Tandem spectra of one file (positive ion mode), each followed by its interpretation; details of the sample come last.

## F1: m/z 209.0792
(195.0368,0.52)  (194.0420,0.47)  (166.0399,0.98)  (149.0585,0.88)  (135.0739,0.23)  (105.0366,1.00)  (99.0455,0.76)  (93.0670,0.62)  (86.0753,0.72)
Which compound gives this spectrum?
Neutral losses: C2H4O2 to 149.0585. Fragments with one fitting formula: 99.0455 C5H7O2+. Eluted at 2.3 min.

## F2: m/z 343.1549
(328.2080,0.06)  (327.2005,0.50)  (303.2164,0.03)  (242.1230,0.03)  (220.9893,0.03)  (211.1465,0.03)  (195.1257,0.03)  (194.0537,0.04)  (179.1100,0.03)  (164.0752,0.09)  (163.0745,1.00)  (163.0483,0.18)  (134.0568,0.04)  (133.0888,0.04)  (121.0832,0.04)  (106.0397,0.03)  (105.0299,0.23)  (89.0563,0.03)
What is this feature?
[M+H]+ of C20H22O5; best candidate, uncertain: Di(propylene glycol) dibenzoate, CC(COCC(C)OC(=O)c1ccccc1)OC(=O)c1ccccc1. Eluted at 2.3 min.
Peak formulas, by exact mass: 163.0745: C10H11O2+
Structure candidates for C20H22O5 [M+H]+, most likely first: Di(propylene glycol) dibenzoate, CC(COCC(C)OC(=O)c1ccccc1)OC(=O)c1ccccc1, p=0.60; 2-(2-benzoyloxypropoxy)propyl benzoate, CC(COC(=O)c1ccccc1)OCC(C)OC(=O)c1ccccc1, p=0.08; 3-(3-benzoyloxypropoxy)propyl benzoate, O=C(OCCCOCCCOC(=O)c1ccccc1)c1ccccc1, p=0.04; other, p=0.28

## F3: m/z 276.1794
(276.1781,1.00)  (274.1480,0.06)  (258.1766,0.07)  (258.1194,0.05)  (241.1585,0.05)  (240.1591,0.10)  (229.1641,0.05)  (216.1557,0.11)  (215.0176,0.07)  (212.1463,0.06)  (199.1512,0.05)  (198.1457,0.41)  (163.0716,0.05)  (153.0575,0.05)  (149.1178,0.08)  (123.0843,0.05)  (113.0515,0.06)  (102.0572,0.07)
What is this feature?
Composition C13H26NO5+; not identified further. A better scan would help confirm this. Eluted at 2.3 min.

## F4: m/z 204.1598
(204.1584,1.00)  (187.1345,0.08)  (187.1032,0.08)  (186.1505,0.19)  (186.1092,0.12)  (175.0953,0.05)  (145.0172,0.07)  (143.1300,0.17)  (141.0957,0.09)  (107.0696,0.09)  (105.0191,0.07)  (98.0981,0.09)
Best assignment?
Tentative composition C10H22NO3+. Eluted at 2.3 min.
Peak formulas, by exact mass: 98.0981: C6H12N+; 107.0696: C4H11O3+; 186.1505: C10H20NO2+; 187.1345: C10H19O3+; 204.1584: C10H22NO3+ precursor
Structure candidates, most likely first: 10-oxocapric acid, O=CCCCCCCCCC(=O)O as [M+NH4]+, p=0.30; 3,5-bis(2-hydroxyethyl)-1-methylpiperidin-4-ol, CN1CC(CCO)C(O)C(CCO)C1 as [M+H]+, p=0.03; other, p=0.67

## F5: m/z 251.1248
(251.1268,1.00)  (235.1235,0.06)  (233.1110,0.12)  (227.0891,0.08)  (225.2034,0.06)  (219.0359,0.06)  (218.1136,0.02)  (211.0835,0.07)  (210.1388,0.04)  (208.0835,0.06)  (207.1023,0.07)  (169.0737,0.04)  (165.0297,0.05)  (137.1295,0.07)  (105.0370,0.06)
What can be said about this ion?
Composition C12H20NaO4+; not identified further. This ion alone may not settle the call. Eluted at 2.4 min.

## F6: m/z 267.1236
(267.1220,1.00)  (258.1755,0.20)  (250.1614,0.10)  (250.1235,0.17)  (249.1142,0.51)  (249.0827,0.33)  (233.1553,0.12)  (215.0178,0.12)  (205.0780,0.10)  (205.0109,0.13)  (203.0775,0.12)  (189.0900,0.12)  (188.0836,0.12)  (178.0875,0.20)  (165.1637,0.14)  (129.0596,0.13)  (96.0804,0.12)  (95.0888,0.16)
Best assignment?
Tentative composition C14H19O5+. A better scan would help confirm this. Eluted at 2.4 min.

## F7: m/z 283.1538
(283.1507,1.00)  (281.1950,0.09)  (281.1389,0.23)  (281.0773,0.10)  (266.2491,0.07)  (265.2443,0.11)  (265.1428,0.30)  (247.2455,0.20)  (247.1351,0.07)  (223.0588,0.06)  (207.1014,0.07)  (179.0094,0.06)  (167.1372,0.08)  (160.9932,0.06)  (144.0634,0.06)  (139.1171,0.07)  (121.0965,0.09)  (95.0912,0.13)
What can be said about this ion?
Neutral losses: H2O to 265.1428, 2 H2O to 247.1351. Eluted at 2.4 min.

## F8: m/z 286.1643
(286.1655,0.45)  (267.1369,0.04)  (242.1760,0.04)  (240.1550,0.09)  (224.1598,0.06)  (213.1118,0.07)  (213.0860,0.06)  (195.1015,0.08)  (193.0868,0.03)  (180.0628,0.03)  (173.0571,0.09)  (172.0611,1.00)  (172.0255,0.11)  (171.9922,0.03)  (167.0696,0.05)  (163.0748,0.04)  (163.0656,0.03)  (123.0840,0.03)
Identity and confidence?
Likely formula C14H23NO5 ([M+H]+, ion C14H24NO5+). Class: Carboxylic acids and derivatives. A better scan would help confirm this. Eluted at 2.4 min.
Peak formulas, by exact mass: 167.0696: C9H11O3+; 172.0255: C6H6NO5+; 172.0611: C7H10NO4+; 195.1015: C11H15O3+; 213.1118: C11H17O4+; 242.1760: C13H24NO3+; 286.1655: C14H24NO5+ precursor

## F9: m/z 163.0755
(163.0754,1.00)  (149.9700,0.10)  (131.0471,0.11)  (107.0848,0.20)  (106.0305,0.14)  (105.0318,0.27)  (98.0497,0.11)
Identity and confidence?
Likely formula C10H10O2 ([M+H]+, ion C10H11O2+). A better scan would help confirm this. Eluted at 2.4 min.
Peak formulas, by exact mass: 105.0318: C7H5O+; 107.0848: C8H11+; 163.0754: C10H11O2+ precursor
Structure candidates for C10H10O2 [M+H]+, most likely first: 1-(7-methoxycyclohepta-1,3,4,6-tetraen-1-yl)ethanone, COC1=CC=C=CC=C1C(C)=O, p=0.11; 1,8-dimethoxyocta-1,7-dien-3,5-diyne, COC=CC#CC#CC=COC, p=0.06; Allyl benzoate, C=CCOC(=O)c1ccccc1, p=0.05; other, p=0.78

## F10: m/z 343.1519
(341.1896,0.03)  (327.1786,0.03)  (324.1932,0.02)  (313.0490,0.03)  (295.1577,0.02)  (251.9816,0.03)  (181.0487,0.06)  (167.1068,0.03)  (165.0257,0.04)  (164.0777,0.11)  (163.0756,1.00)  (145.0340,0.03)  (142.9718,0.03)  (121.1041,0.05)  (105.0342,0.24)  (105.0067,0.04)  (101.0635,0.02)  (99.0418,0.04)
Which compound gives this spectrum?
Likely Di(propylene glycol) dibenzoate, CC(COCC(C)OC(=O)c1ccccc1)OC(=O)c1ccccc1 (C20H22O5, [M+H]+). A better scan would help confirm this. Eluted at 2.5 min.
Peak formulas, by exact mass: 105.0342: C7H5O+ benzoyl; 163.0756: C10H11O2+ (*CC(C)OC(=O)c1ccccc1); 181.0487: C9H9O4+
Structure candidates for C20H22O5 [M+H]+, most likely first: Di(propylene glycol) dibenzoate, CC(COCC(C)OC(=O)c1ccccc1)OC(=O)c1ccccc1, p=0.78; 3-(3-benzoyloxypropoxy)propyl benzoate, O=C(OCCCOCCCOC(=O)c1ccccc1)c1ccccc1, p=0.04; 2-(2-benzoyloxypropoxy)propyl benzoate, CC(COC(=O)c1ccccc1)OCC(C)OC(=O)c1ccccc1, p=0.03; other, p=0.15

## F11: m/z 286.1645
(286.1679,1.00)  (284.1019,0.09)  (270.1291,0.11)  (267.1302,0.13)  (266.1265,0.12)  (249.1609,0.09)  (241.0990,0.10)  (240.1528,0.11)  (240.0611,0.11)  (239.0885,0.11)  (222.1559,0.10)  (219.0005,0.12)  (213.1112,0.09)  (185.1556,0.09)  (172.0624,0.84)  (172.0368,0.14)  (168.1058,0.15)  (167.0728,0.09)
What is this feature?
Composition C14H24NO5+; not identified further. A better scan would help confirm this. Eluted at 2.5 min.

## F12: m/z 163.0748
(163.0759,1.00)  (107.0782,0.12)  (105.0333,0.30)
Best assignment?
Likely formula C10H10O2 ([M+H]+, ion C10H11O2+). A better scan would help confirm this. Eluted at 2.5 min.
Peak formulas, by exact mass: 105.0333: C7H5O+; 163.0759: C10H11O2+ precursor
Structure candidates for C10H10O2 [M+H]+, most likely first: 2-methyl-4a,8a-dihydrochromen-4-one, CC1=CC(=O)C2C=CC=CC2O1, p=0.30; Allyl benzoate, C=CCOC(=O)c1ccccc1, p=0.11; 3-oxatricyclo[5.2.1.01,5]dec-8-en-2-ylidenemethanone, O=C=C1OCC2CC3C=CC12C3, p=0.09; other, p=0.50

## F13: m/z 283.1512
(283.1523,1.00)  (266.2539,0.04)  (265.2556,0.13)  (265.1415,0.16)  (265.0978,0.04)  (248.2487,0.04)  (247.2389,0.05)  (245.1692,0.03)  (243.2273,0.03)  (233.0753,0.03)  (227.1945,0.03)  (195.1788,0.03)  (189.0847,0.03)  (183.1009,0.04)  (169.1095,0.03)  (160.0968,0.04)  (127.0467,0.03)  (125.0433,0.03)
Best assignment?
Tentative composition C15H23O5+. A better scan would help confirm this. Eluted at 2.5 min.

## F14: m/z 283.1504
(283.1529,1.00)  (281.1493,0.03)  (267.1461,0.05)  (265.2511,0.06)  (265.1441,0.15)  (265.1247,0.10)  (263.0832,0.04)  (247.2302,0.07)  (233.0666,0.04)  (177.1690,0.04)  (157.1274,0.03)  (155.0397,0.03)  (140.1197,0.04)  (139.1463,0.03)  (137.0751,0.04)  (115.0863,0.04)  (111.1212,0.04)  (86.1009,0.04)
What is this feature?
Tentative composition C15H23O5+. A better scan would help confirm this. Eluted at 2.5 min.

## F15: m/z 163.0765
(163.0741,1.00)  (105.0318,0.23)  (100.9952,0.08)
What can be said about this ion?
Likely formula C10H10O2 ([M+H]+, ion C10H11O2+). A better scan would help confirm this. Eluted at 2.6 min.
Peak formulas, by exact mass: 105.0318: C7H5O+; 163.0741: C10H11O2+ precursor
Structure candidates for C10H10O2 [M+H]+, most likely first: 1-(7-methoxycyclohepta-1,3,4,6-tetraen-1-yl)ethanone, COC1=CC=C=CC=C1C(C)=O, p=0.22; Benzoylacetone, CC(=O)CC(=O)c1ccccc1, p=0.12; Allyl benzoate, C=CCOC(=O)c1ccccc1, p=0.10; other, p=0.56

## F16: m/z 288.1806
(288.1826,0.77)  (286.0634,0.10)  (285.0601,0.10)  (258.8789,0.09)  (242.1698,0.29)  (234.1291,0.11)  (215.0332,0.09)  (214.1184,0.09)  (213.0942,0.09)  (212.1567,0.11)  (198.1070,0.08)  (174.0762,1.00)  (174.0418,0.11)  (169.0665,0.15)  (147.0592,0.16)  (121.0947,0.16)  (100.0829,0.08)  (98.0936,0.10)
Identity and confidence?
Composition C14H26NO5+; not identified further. A better scan would help confirm this. Eluted at 2.6 min.

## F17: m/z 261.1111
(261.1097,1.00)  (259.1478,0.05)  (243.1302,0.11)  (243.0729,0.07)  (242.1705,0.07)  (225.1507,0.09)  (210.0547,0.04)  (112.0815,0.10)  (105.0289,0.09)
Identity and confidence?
Tentative composition C13H18NaO4+. This ion alone may not settle the call. Eluted at 2.6 min.

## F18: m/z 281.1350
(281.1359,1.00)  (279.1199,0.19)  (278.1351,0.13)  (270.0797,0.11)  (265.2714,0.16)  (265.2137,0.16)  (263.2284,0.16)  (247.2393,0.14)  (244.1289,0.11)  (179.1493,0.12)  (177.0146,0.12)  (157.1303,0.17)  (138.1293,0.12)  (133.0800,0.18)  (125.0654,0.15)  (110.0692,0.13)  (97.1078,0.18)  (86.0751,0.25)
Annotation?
Tentative composition C13H22NaO5+. This ion alone may not settle the call. Eluted at 2.6 min.

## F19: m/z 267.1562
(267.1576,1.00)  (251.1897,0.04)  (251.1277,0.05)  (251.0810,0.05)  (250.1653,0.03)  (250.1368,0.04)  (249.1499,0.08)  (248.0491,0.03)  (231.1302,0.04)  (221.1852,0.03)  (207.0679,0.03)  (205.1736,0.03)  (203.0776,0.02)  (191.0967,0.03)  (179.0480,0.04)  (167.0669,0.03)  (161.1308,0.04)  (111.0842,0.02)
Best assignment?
Tentative composition C15H23O4+. A better scan would help confirm this. Eluted at 2.6 min.

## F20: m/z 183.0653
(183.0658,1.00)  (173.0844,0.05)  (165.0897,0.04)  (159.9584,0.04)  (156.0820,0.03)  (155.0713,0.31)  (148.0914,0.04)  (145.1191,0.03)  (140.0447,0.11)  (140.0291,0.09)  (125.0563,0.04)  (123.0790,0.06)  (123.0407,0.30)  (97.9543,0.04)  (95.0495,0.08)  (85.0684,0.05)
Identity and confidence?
Composition C9H11O4+; not identified further. A better scan would help confirm this. Eluted at 2.6 min.

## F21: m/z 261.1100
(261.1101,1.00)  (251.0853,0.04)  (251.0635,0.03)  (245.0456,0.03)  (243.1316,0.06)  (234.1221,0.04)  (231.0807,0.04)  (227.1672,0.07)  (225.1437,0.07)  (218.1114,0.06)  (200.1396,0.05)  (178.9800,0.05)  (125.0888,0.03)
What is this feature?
Composition C13H18NaO4+; not identified further. This ion alone may not settle the call. Eluted at 2.7 min.

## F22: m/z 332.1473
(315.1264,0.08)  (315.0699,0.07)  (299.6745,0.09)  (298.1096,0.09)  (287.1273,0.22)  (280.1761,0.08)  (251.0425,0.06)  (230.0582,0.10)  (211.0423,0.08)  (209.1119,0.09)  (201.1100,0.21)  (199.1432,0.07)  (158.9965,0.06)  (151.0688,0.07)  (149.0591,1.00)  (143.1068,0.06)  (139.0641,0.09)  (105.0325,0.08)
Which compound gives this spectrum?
Tentative composition C18H22NO5+. Eluted at 2.7 min.
Peak formulas, by exact mass: 105.0325: C7H5O+; 143.1068: C8H15O2+; 149.0591: C9H9O2+; 201.1100: C10H17O4+; 287.1273: C17H19O4+; 298.1096: C17H16NO4+; 315.1264: C18H19O5+

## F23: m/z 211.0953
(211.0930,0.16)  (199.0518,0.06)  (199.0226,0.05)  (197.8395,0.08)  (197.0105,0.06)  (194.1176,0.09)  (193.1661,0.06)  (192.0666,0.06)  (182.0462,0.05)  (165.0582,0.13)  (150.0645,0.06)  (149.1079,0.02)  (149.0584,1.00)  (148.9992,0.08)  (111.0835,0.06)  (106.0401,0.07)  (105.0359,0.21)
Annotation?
Likely 2-(2-Hydroxyethoxy)ethyl benzoate, O=C(OCCOCCO)c1ccccc1 (C11H14O4, [M+H]+). Class: Benzene and substituted derivatives. A better scan would help confirm this. Eluted at 2.7 min.
Peak formulas, by exact mass: 149.0584: C9H9O2+ (*CCOC(=O)c1ccccc1)
Structure candidates for C11H14O4 [M+H]+, most likely first: 2-(2-Hydroxyethoxy)ethyl benzoate, O=C(OCCOCCO)c1ccccc1, p=0.74; other, p=0.26

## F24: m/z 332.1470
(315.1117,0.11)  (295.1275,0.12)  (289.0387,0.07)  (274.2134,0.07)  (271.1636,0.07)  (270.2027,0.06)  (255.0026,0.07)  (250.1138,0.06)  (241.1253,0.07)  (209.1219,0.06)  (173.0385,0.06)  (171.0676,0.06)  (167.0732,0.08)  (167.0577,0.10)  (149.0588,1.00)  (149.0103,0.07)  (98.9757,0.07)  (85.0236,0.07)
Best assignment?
Composition C18H22NO5+; not identified further. A better scan would help confirm this. Eluted at 2.7 min.
Peak formulas, by exact mass: 149.0588: C9H9O2+
Structure candidates for C18H18O5 [M+NH4]+, most likely first: Diethylene glycol dibenzoate, O=C(OCCOCCOC(=O)c1ccccc1)c1ccccc1, p=0.30; other, p=0.70

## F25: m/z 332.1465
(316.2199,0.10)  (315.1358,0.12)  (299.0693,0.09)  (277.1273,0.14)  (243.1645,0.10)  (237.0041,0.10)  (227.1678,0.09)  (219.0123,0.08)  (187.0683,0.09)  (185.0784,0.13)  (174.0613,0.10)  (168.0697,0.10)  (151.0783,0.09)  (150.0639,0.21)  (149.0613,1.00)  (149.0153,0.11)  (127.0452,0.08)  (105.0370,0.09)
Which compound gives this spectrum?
Tentative composition C18H22NO5+. A better scan would help confirm this. Eluted at 2.7 min.
Peak formulas, by exact mass: 149.0613: C9H9O2+

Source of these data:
Species: Homo sapiens
Acquired on: maXis
Run details: treatment: decomposition of donor body outdoors; method: reverse phase C18, positive ESI, maXis II; material: skin swab; clinical group: deceased; extract: 80% methanol
Project: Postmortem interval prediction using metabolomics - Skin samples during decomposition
